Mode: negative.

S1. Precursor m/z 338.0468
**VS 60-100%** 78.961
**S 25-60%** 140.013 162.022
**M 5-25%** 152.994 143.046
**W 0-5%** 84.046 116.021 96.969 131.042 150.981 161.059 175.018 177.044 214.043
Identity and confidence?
Composition C10H16N3O6S2-; not identified further. A better scan would help confirm this. Some main peaks are unassigned, so the spectrum may be mixed. RT = 6.4 min

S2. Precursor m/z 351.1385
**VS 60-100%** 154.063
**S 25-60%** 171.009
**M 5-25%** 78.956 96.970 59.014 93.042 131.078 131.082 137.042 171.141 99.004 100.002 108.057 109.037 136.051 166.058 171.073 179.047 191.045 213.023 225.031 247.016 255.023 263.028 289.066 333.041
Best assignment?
Low-mass fragments fit 59.014 C2H3O2-. Candidate ion formulas, none certain: C17H23N2O4S- 0.14. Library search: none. RT = 6.4 min

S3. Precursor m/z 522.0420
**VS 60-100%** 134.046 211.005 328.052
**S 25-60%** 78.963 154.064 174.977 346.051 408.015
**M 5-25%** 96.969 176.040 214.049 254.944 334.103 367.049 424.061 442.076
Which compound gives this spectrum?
Precursor loses HPO3 to 442.076, H3PO4 to 424.061. Formula: undetermined. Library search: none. RT = 6.5 min

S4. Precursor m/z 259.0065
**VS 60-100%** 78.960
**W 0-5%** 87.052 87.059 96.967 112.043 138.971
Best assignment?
Likely inorganic or metal-containing ion. (p = 0.80). RT = 6.6 min

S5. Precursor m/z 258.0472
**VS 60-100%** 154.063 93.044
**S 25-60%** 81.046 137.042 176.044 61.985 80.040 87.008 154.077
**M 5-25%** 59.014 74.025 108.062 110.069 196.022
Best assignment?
Low-mass fragments fit 87.008 C3H3O3-, 74.025 C2H4NO2-, 59.014 C2H3O2-. Formula: undetermined. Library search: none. RT = 6.5 min

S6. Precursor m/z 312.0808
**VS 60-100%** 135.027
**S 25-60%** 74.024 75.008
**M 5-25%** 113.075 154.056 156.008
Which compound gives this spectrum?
Low-mass fragments fit 75.008 C2H3O3-, 74.024 C2H4NO2-. Formula: undetermined. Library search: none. RT = 6.6 min

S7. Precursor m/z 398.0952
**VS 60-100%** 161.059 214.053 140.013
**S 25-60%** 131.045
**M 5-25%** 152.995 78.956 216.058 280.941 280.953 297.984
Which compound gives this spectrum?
Candidate ion formulas, none certain: C17H21ClN3O4S- 0.15. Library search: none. RT = 6.5 min

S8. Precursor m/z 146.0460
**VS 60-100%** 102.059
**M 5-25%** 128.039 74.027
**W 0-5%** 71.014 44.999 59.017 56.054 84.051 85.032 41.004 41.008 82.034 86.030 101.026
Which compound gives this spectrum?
Composition C5H8NO4-; not identified further. A better scan would help confirm this. RT = 6.7 min

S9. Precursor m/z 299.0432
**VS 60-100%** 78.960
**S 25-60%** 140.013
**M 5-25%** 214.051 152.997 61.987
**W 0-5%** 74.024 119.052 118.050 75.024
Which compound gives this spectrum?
Candidate ion formulas, none certain: C10H11ClF3N2O3- 0.15; C12H12ClN2O5- 0.12. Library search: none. RT = 6.4 min

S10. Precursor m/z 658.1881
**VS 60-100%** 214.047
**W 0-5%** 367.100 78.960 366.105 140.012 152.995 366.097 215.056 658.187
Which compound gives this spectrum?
Candidate ion formulas, none certain: C28H37NO15P- 0.16. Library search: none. RT = 6.4 min

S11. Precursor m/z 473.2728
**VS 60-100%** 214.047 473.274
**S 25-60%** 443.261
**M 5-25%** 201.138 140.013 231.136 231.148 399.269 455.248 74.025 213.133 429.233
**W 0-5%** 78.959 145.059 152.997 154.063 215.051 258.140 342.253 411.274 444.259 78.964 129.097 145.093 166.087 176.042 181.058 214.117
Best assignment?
Precursor loses CH2O to 443.261. Low-mass fragments fit 74.025 C2H4NO2-. Formula: undetermined. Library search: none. RT = 6.4 min

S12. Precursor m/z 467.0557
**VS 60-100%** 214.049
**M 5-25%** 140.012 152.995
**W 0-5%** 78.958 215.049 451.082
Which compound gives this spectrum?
Candidate ion formulas, none certain: C16H20O14P- 0.35; C23H16O9P- 0.31. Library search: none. RT = 6.4 min

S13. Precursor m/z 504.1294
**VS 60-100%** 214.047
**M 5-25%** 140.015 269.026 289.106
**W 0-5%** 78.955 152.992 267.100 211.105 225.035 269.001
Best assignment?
Candidate ion formulas, none certain: C19H26N3O11S- 0.18. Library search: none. RT = 6.4 min

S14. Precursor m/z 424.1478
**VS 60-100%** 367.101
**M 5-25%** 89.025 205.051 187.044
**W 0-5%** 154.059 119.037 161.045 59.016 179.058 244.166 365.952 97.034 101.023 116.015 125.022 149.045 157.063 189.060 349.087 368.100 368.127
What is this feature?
Formula: undetermined. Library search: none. RT = 6.4 min

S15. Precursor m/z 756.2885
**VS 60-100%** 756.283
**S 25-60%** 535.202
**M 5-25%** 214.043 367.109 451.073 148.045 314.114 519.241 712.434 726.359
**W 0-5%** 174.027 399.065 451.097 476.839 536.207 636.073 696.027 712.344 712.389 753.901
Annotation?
Candidate ion formulas, none certain: C38H46NO15- 0.41. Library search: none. RT = 6.4 min

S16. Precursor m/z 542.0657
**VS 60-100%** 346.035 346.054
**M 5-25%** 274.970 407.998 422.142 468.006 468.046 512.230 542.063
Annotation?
C15H22N5O13P2-; most likely C15H23N5O13P2 as [M-H]-. No structure assigned. Class: Purine nucleotides. A better scan would help confirm this. (p = 0.89) The spectrum may be mixed. RT = 6.5 min.
Possible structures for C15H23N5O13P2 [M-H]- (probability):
CC(=O)C(O)C(O)COP(=O)(O)OP(=O)(O)OCC1OC(n2cnc3c(N)ncnc32)C(O)C1O 24%
Nc1ncnc2c1ncn2C1OC(COP(=O)(O)OP(=O)(O)OCC2OCC(O)C2O)C(O)C1O 14%
something else 62%

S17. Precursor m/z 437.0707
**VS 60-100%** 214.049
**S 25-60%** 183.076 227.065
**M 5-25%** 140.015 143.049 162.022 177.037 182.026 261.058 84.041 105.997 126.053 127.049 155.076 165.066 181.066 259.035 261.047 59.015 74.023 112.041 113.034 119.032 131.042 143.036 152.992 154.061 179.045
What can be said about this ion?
Low-mass fragments fit 113.034 C4H5N2O2-, 112.041 C5H6NO2-, 59.015 C2H3O2-. Formula: undetermined. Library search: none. RT = 6.5 min

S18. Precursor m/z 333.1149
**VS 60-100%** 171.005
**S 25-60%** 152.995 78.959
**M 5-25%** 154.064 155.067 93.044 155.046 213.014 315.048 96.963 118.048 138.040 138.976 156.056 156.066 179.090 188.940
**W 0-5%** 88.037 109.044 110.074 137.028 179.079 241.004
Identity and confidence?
Candidate ion formulas, none certain: C12H22N4O3PS- 0.11. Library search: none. The spectrum may be mixed. RT = 6.5 min

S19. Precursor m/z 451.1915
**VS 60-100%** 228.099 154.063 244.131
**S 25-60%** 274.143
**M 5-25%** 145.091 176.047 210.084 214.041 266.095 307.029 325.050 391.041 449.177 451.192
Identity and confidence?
Candidate ion formulas, none certain: C22H31N2O6S- 0.10. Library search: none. RT = 6.6 min

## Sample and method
Organism: Homo sapiens
MS platform: ABI Sciex 6600 TripleTOF
Material: Cultured cells
Strain: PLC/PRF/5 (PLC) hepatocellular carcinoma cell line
Genotype: wild type
This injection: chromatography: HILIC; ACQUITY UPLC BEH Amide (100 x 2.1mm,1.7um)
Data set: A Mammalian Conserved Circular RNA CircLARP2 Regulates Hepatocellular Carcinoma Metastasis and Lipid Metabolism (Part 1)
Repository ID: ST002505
